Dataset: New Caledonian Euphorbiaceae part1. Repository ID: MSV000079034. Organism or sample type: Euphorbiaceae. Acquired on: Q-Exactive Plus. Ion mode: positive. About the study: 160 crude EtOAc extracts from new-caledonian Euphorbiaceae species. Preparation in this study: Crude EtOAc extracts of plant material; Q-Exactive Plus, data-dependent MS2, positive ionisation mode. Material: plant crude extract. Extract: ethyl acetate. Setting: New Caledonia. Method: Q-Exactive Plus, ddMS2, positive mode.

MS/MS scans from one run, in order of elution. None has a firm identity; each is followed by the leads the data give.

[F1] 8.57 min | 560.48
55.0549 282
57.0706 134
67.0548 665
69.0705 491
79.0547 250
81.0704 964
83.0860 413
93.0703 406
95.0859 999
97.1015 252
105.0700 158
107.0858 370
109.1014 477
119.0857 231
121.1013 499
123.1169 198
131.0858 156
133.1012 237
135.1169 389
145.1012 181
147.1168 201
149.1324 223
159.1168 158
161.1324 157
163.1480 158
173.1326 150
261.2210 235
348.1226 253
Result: Low-mass fragments fit 173.1326 C13H17+, 163.1480 C12H19+, 161.1324 C12H17+, 159.1168 C12H15+, 149.1324 C11H17+, 147.1168 C11H15+, 145.1012 C11H13+, 135.1169 C10H15+, 133.1012 C10H13+, 131.0858 C10H11+, 123.1169 C9H15+, 119.0857 C9H11+, 109.1014 C8H13+, 107.0858 C8H11+, 105.0700 C8H9+, 97.1015 C7H13+, 95.0859 C7H11+, 93.0703 C7H9+, 83.0860 C6H11+, 81.0704 C6H9+, 79.0547 C6H7+, 69.0705 C5H9+, 67.0548 C5H7+, 57.0706 C4H9+.

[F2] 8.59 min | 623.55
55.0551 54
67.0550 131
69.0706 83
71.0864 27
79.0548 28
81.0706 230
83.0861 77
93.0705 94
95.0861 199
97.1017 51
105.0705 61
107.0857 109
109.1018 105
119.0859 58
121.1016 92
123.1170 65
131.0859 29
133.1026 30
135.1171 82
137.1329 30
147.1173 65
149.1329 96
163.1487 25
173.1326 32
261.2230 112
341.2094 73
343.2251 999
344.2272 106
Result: Low-mass fragments fit 149.1329 C11H17+, 147.1173 C11H15+, 135.1171 C10H15+, 123.1170 C9H15+, 119.0859 C9H11+, 109.1018 C8H13+, 107.0857 C8H11+, 105.0705 C8H9+, 97.1017 C7H13+, 95.0861 C7H11+, 93.0705 C7H9+, 83.0861 C6H11+, 81.0706 C6H9+, 69.0706 C5H9+.

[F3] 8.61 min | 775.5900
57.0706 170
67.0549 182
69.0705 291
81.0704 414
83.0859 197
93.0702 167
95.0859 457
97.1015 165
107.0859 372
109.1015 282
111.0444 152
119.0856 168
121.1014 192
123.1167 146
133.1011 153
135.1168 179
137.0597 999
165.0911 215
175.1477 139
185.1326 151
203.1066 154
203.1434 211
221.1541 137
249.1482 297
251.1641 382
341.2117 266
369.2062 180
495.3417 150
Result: Low-mass fragments fit 135.1168 C10H15+, 133.1011 C10H13+, 123.1167 C9H15+, 119.0856 C9H11+, 111.0444 C6H7O2+, 109.1015 C8H13+, 107.0859 C8H11+, 97.1015 C7H13+, 95.0859 C7H11+, 93.0702 C7H9+, 83.0859 C6H11+, 81.0704 C6H9+, 69.0705 C5H9+, 67.0549 C5H7+, 57.0706 C4H9+.
